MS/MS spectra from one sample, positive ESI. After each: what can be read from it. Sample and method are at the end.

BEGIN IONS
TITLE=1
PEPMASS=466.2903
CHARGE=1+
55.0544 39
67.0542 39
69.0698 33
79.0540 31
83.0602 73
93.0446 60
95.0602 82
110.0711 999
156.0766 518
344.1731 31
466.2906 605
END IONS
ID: Best ion formula, uncertain: C24H40N3O6+. It comes off at 4.5 min.
Peaks: 466.2906: precursor; 156.0766: C6H10N3O2+; 110.0711: C5H8N3+; 95.0602: C5H7N2+; 93.0446: C5H5N2+; 83.0602: C4H7N2+

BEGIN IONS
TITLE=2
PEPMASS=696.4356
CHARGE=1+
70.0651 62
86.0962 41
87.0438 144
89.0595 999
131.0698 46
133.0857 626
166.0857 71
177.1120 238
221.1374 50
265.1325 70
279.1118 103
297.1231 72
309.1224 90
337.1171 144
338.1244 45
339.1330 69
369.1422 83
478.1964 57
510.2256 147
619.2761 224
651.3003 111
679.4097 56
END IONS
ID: Tentatively HO-PEG15-OH, OCCOCCOCCOCCOCCOCCOCCOCCOCCOCCOCCOCCOCCOCCOCCO (C30H62O16, [M+NH4]+). It comes off at 4.5 min.
Structure candidates for C30H62O16 [M+NH4]+, most likely first: HO-PEG15-OH, OCCOCCOCCOCCOCCOCCOCCOCCOCCOCCOCCOCCOCCOCCOCCO: 0.51; not listed: 0.49
Peaks: 679.4097: C30H63O16+ (NH3 lost); 221.1374: C10H21O5+; 177.1120: C8H17O4+; 166.0857: C9H12NO2+; 133.0857: C6H13O3+; 131.0698: C6H11O3+; 89.0595: C4H9O2+; 87.0438: C4H7O2+

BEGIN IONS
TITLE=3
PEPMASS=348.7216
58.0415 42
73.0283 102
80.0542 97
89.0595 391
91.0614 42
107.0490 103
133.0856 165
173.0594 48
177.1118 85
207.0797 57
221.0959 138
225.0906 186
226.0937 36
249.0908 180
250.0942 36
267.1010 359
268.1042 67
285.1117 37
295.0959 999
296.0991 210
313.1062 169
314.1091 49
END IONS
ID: Small ions: 133.0856 C6H13O3+, 107.0490 C7H7O+, 89.0595 C4H9O2+, 73.0283 C3H5O2+. Commonly read as 133.0856 (polyethylene glycol unit), 89.0595 (polyethylene glycol unit), though other structures fit. It comes off at 4.5 min.

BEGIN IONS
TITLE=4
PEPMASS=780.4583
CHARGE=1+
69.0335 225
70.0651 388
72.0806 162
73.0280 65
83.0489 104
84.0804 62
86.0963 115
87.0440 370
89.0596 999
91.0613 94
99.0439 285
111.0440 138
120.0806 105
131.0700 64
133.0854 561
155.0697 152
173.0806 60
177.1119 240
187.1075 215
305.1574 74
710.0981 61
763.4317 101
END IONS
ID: Precursor loses NH3 to 763.4317. Small ions: 173.0806 C8H13O4+, 155.0697 C8H11O3+, 133.0854 C6H13O3+, 131.0700 C6H11O3+, 120.0806 C8H10N+, 111.0440 C6H7O2+, 99.0439 C5H7O2+, 89.0596 C4H9O2+, 87.0440 C4H7O2+, 86.0963 C5H12N+, 84.0804 C5H10N+, 83.0489 C5H7O+, 73.0280 C3H5O2+, 72.0806 C4H10N+, 70.0651 C4H8N+, 69.0335 C4H5O+. Commonly read as 133.0854 (polyethylene glycol unit), 89.0596 (polyethylene glycol unit), 70.0651 (proline immonium), though other structures fit. It comes off at 4.5 min.

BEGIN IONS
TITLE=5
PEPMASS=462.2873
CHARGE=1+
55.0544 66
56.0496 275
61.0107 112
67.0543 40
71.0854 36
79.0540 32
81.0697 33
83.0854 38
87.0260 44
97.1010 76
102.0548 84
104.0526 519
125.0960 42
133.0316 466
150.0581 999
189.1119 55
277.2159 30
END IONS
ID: Best ion formula, uncertain: C23H44NO6S+. It comes off at 4.6 min.
Peaks: 189.1119: C9H17O4+; 150.0581: C5H12NO2S+; 133.0316: C5H9O2S+; 125.0960: C8H13O+; 104.0526: C4H10NS+; 102.0548: C4H8NO2+; 97.1010: C7H13+; 87.0260: C4H7S+; 67.0543: C5H7+; 61.0107: C2H5S+; 56.0496: C3H6N+; 55.0544: C4H7+

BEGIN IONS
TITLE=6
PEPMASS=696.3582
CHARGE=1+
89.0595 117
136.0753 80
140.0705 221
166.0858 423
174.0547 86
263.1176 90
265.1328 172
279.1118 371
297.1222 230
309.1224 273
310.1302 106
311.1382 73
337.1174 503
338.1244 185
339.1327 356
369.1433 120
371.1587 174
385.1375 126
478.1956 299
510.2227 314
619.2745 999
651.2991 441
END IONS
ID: Best ion formula, uncertain: C34H51N5NaO9+. Another ion of the same compound would help confirm this. It comes off at 4.6 min.
Peaks: 651.2991: C32H44N4NaO9+ (C2H7N lost); 510.2227: C27H32N3O7+; 371.1587: C20H23N2O5+; 369.1433: C20H21N2O5+; 339.1327: C19H19N2O4+; 338.1244: C17H16N5O3+; 337.1174: C19H17N2O4+; 311.1382: C18H19N2O3+; 309.1224: C18H17N2O3+; 297.1222: C17H17N2O3+; 279.1118: C17H15N2O2+; 265.1328: C17H17N2O+; 263.1176: C17H15N2O+; 174.0547: C10H8NO2+; 166.0858: C9H12NO2+; 140.0705: C7H10NO2+; 136.0753: C8H10NO+

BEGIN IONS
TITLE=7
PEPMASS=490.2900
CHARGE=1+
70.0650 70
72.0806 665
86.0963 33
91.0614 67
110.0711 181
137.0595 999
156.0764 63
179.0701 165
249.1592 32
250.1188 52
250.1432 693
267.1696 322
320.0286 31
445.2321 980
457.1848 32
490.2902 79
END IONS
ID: Candidate ion formulas, none certain: C26H40N3O6+ (score 0.49, explains 83%). Precursor loses C2H7N to 445.2321. Small ions: 156.0764 C6H10N3O2+, 110.0711 C5H8N3+, 72.0806 C4H10N+, 70.0650 C4H8N+. Commonly read as 110.0711 (histidine immonium), though other structures fit. It comes off at 4.6 min.

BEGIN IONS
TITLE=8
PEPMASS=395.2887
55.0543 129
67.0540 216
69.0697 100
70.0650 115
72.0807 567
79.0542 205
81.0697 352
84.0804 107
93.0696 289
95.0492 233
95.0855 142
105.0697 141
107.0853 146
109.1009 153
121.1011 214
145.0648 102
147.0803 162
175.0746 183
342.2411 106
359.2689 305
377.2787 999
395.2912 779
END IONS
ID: Likely formula C22H38N2O4 ([M+H]+, ion C22H39N2O4+). This scan alone may not settle the call. It comes off at 4.6 min.
Peaks: 395.2912: precursor; 377.2787: C22H37N2O3+ (H2O lost); 359.2689: C22H35N2O2+ (2 H2O lost); 342.2411: C22H32NO2+ (2 H2O + NH3 lost); 175.0746: C11H11O2+; 147.0803: C10H11O+; 145.0648: C10H9O+; 121.1011: C9H13+; 109.1009: C8H13+; 107.0853: C8H11+; 105.0697: C8H9+; 95.0855: C7H11+; 95.0492: C6H7O+; 93.0696: C7H9+; 84.0804: C5H10N+; 81.0697: C6H9+; 79.0542: C6H7+; 72.0807: C4H10N+; 70.0650: C4H8N+; 69.0697: C5H9+; 67.0540: C5H7+; 55.0543: C4H7+

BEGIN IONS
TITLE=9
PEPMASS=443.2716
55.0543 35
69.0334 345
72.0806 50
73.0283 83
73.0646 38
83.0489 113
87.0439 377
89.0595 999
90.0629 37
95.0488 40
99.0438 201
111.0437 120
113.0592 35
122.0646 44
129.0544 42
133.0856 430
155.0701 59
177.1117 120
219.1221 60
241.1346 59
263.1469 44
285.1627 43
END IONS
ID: Small ions: 155.0701 C8H11O3+, 133.0856 C6H13O3+, 111.0437 C6H7O2+, 99.0438 C5H7O2+, 89.0595 C4H9O2+, 87.0439 C4H7O2+, 83.0489 C5H7O+, 73.0283 C3H5O2+, 69.0334 C4H5O+. Commonly read as 133.0856 (polyethylene glycol unit), 89.0595 (polyethylene glycol unit), though other structures fit. It comes off at 4.6 min.

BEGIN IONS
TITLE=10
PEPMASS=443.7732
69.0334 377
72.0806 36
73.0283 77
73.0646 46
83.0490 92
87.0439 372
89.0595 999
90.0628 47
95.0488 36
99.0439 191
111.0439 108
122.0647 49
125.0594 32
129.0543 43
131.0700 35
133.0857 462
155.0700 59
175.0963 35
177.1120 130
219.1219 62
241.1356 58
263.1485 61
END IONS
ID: Small ions: 155.0700 C8H11O3+, 133.0857 C6H13O3+, 111.0439 C6H7O2+, 99.0439 C5H7O2+, 89.0595 C4H9O2+, 87.0439 C4H7O2+, 83.0490 C5H7O+, 73.0283 C3H5O2+, 69.0334 C4H5O+. Commonly read as 133.0857 (polyethylene glycol unit), 89.0595 (polyethylene glycol unit), though other structures fit. It comes off at 4.6 min.

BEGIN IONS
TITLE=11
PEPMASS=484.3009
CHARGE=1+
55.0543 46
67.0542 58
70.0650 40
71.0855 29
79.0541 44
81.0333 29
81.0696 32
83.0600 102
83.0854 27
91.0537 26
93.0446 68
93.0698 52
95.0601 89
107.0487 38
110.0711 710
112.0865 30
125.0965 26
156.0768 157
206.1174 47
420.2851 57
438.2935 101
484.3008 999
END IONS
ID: Likely formula C24H41N3O7 ([M+H]+, ion C24H42N3O7+). This scan alone may not settle the call. It comes off at 4.6 min.
Peaks: 484.3008: precursor; 420.2851: C23H38N3O4+ (CH2O2 + H2O lost); 206.1174: C12H16NO2+; 156.0768: C6H10N3O2+; 112.0865: C5H10N3+; 110.0711: C5H8N3+; 107.0487: C7H7O+; 95.0601: C5H7N2+; 93.0698: C7H9+; 93.0446: C5H5N2+; 83.0600: C4H7N2+; 81.0696: C6H9+; 81.0333: C5H5O+; 79.0541: C6H7+; 71.0855: C5H11+; 70.0650: C4H8N+; 67.0542: C5H7+; 55.0543: C4H7+

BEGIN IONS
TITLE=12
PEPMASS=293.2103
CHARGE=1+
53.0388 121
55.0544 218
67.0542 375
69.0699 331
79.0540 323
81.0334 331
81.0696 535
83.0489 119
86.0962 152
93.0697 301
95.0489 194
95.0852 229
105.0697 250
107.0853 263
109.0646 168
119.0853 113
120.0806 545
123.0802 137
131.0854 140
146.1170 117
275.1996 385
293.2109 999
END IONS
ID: Precursor loses H2O to 275.1996. Small ions: 131.0854 C10H11+, 123.0802 C8H11O+, 119.0853 C9H11+, 109.0646 C7H9O+, 107.0853 C8H11+, 105.0697 C8H9+, 95.0852 C7H11+, 95.0489 C6H7O+, 93.0697 C7H9+, 86.0962 C5H12N+, 83.0489 C5H7O+, 81.0696 C6H9+, 81.0334 C5H5O+, 79.0540 C6H7+, 69.0699 C5H9+, 67.0542 C5H7+, 55.0544 C4H7+, 53.0388 C4H5+. Commonly read as 86.0962 (leucine or isoleucine immonium), though other structures fit. It comes off at 4.6 min.

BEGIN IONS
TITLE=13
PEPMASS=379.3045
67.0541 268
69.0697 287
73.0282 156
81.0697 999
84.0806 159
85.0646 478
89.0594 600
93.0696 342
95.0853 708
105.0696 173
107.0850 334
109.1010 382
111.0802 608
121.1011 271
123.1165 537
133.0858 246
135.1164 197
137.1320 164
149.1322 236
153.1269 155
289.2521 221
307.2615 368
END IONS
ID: Small ions: 153.1269 C10H17O+, 149.1322 C11H17+, 137.1320 C10H17+, 135.1164 C10H15+, 133.0858 C6H13O3+, 123.1165 C9H15+, 121.1011 C9H13+, 111.0802 C7H11O+, 109.1010 C8H13+, 107.0850 C8H11+, 105.0696 C8H9+, 95.0853 C7H11+, 93.0696 C7H9+, 89.0594 C4H9O2+, 85.0646 C5H9O+, 84.0806 C5H10N+, 81.0697 C6H9+, 73.0282 C3H5O2+, 69.0697 C5H9+, 67.0541 C5H7+. Commonly read as 133.0858 (polyethylene glycol unit), 89.0594 (polyethylene glycol unit), 84.0806 (lysine or pipecolate immonium), though other structures fit. It comes off at 4.6 min.

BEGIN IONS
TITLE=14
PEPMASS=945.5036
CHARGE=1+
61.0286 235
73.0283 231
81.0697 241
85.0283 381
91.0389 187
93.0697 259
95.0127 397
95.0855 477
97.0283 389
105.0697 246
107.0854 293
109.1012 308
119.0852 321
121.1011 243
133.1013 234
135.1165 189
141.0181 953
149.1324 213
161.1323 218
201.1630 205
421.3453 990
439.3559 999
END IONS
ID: Likely formula C47H76O19 ([M+H]+, ion C47H77O19+). It comes off at 4.7 min.
Structure candidates for C47H76O19 [M+H]+, most likely first: Kudzusaponin SA2, CC1(C)CC2C3=CCC4C5(C)CCC(OC6OC(C(=O)O)C(O)C(O)C6OC6OC(CO)C(O)C(O)C6O)C(C)(CO)C5CCC4(C)C3(C)CCC2(C)C(OC2OCC(O)C(O)C2O)C1O: 0.15; not listed: 0.85
Peaks: 439.3559: C30H47O2+; 421.3453: C30H45O+; 201.1630: C15H21+; 161.1323: C12H17+; 149.1324: C11H17+; 141.0181: C6H5O4+; 135.1165: C10H15+; 133.1013: C10H13+; 121.1011: C9H13+; 119.0852: C9H11+; 109.1012: C8H13+; 107.0854: C8H11+; 105.0697: C8H9+; 97.0283: C5H5O2+; 95.0855: C7H11+; 95.0127: C5H3O2+; 93.0697: C7H9+; 91.0389: C3H7O3+; 85.0283: C4H5O2+; 81.0697: C6H9+; 73.0283: C3H5O2+; 61.0286: C2H5O2+

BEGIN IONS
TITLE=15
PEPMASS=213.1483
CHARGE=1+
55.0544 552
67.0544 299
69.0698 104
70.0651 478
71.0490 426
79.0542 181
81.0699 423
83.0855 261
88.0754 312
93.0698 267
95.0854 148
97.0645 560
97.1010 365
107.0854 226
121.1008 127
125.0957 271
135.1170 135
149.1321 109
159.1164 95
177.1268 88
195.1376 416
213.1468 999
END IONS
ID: Precursor loses H2O to 195.1376, 2 H2O to 177.1268, 3 H2O to 159.1164, CH2O2 + H2O to 149.1321. Small ions: 149.1321 C11H17+, 135.1170 C10H15+, 125.0957 C8H13O+, 121.1008 C9H13+, 107.0854 C8H11+, 97.1010 C7H13+, 97.0645 C6H9O+, 95.0854 C7H11+, 93.0698 C7H9+, 83.0855 C6H11+, 81.0699 C6H9+, 79.0542 C6H7+, 71.0490 C4H7O+, 69.0698 C5H9+, 67.0544 C5H7+, 55.0544 C4H7+. It comes off at 4.7 min.

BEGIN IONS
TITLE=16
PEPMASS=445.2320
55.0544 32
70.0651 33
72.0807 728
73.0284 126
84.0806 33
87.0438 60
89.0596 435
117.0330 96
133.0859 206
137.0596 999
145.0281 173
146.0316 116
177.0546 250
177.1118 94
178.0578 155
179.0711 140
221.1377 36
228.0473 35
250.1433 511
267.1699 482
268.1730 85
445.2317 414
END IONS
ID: [M+H]+ of C24H32N2O6; a weak lead is JBIR-94, COc1cc(CCC(=O)NCCCCNC(=O)CCc2ccc(O)c(OC)c2)ccc1O or something close to it. It comes off at 4.7 min.
Structure candidates for C24H32N2O6 [M+H]+, most likely first: JBIR-94, COc1cc(CCC(=O)NCCCCNC(=O)CCc2ccc(O)c(OC)c2)ccc1O: 0.41; COc1ccc(CCC(=O)NCCCCNC(=O)CCc2ccc(OC)c(O)c2)cc1O (in silico): 0.03; not listed: 0.56
Peaks: 445.2317: precursor; 267.1699: C14H23N2O3+; 250.1433: C14H20NO3+; 177.0546: C10H9O3+; 145.0281: C9H5O2+; 137.0596: C8H9O2+; 117.0330: C8H5O+; 87.0438: C4H7O2+; 73.0284: C3H5O2+; 72.0807: C4H10N+

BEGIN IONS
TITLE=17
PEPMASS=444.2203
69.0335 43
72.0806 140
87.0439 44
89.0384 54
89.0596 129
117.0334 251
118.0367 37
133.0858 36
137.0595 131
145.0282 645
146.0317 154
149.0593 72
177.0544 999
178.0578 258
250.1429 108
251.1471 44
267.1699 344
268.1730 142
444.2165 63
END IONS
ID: Best ion formula, uncertain: C24H31N2O6+. What was isolated is the M+1 isotope of that ion. It comes off at 4.7 min.

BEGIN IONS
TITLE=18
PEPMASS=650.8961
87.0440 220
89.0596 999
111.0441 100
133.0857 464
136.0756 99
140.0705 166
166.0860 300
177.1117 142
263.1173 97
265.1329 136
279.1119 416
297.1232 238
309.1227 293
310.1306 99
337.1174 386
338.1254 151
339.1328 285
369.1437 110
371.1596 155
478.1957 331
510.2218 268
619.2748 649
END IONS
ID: Small ions: 140.0705 C7H10NO2+, 136.0756 C8H10NO+, 133.0857 C6H13O3+, 111.0441 C6H7O2+, 89.0596 C4H9O2+, 87.0440 C4H7O2+. Commonly read as 133.0857 (polyethylene glycol unit), 89.0596 (polyethylene glycol unit), though other structures fit. It comes off at 4.7 min.

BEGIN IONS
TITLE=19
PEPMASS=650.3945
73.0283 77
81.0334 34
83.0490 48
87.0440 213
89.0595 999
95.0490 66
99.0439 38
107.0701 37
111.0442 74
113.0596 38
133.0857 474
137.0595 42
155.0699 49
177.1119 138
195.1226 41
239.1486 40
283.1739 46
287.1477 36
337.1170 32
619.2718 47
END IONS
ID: Likely formula C28H56O15 ([M+NH4]+, ion C28H60NO15+). It comes off at 4.7 min.
Structure candidates, most likely first: COC(=O)CCOCCOCCOCCOCCOCCOCCOCCOCCOCCOCCOCCOCCO as [M+NH4]+: 0.24; CC(=O)OCCOCCOCCOCCOCCOCCOCCOCCOCCOCCOCCOCCOCCO as [M+NH4]+: 0.09; NOCCOCCOCCOCCOCCOCCOCCOCCOCCOCCOCCOCCOCCOCCO as [M+H]+: 0.07; O=CCOCCOCCOCCOCCOCCOCCOCCOCCOCCOCCOCCOCCOCCO as [M+NH4]+ (in silico): 0.03; not listed: 0.57
Peaks: 283.1739: C12H27O7+; 195.1226: C8H19O5+; 177.1119: C8H17O4+; 155.0699: C8H11O3+; 137.0595: C8H9O2+; 133.0857: C6H13O3+; 111.0442: C6H7O2+; 95.0490: C6H7O+; 89.0595: C4H9O2+; 87.0440: C4H7O2+; 83.0490: C5H7O+; 73.0283: C3H5O2+

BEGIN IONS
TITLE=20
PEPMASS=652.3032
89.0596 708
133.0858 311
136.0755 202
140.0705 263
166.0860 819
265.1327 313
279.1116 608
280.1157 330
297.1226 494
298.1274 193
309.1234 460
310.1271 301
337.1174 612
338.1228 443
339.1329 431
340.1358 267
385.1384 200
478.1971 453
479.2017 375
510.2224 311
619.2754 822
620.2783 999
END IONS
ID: Precursor loses CH4O to 620.2783. Small ions: 140.0705 C7H10NO2+, 136.0755 C8H10NO+, 133.0858 C6H13O3+, 89.0596 C4H9O2+. Commonly read as 136.0755 (tyrosine immonium), 133.0858 (polyethylene glycol unit), 89.0596 (polyethylene glycol unit), though other structures fit. It comes off at 4.7 min.

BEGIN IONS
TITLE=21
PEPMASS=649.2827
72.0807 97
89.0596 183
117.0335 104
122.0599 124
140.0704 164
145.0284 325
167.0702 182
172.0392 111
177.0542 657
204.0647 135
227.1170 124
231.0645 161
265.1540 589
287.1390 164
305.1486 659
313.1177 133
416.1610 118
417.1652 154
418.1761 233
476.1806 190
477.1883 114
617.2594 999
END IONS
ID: Best ion formula, uncertain: C34H41N4O9+. It comes off at 4.8 min.
Peaks: 617.2594: C33H37N4O8+ (CH4O lost); 476.1806: C26H26N3O6+; 418.1761: C24H24N3O4+; 417.1652: C21H25N2O7+; 313.1177: C17H17N2O4+; 305.1486: C16H21N2O4+; 287.1390: C16H19N2O3+; 265.1540: C14H21N2O3+; 231.0645: C13H11O4+; 227.1170: C14H15N2O+; 204.0647: C11H10NO3+; 177.0542: C10H9O3+; 172.0392: C10H6NO2+; 167.0702: C9H11O3+; 145.0284: C9H5O2+; 140.0704: C7H10NO2+; 122.0599: C7H8NO+; 117.0335: C8H5O+; 72.0807: C4H10N+

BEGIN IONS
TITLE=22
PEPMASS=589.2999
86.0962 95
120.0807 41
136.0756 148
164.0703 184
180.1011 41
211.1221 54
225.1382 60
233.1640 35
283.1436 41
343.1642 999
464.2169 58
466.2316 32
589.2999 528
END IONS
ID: Tentatively C=CC1=C(C)C(CC2=NC(=Cc3[nH]c(CC4NC(=O)C(C)=C4CC)c(C)c3CCC(=O)O)C(CCC(=O)O)=C2C)NC1=O (C33H40N4O6, [M+H]+). It comes off at 4.8 min.
Structure candidates for C33H40N4O6 [M+H]+, most likely first: C=CC1=C(C)C(CC2=NC(=Cc3[nH]c(CC4NC(=O)C(C)=C4CC)c(C)c3CCC(=O)O)C(CCC(=O)O)=C2C)NC1=O: 0.63; not listed: 0.37
Peaks: 589.2999: precursor; 464.2169: C26H30N3O5+; 343.1642: C19H23N2O4+; 283.1436: C17H19N2O2+; 225.1382: C15H17N2+; 211.1221: C14H15N2+; 180.1011: C10H14NO2+; 164.0703: C9H10NO2+; 136.0756: C8H10NO+; 120.0807: C8H10N+; 86.0962: C5H12N+

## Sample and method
Species: Mus musculus
MS platform: Q Exactive
Sample: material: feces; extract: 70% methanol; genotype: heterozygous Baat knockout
Data set: BAAT knockout mouse metabolome
MassIVE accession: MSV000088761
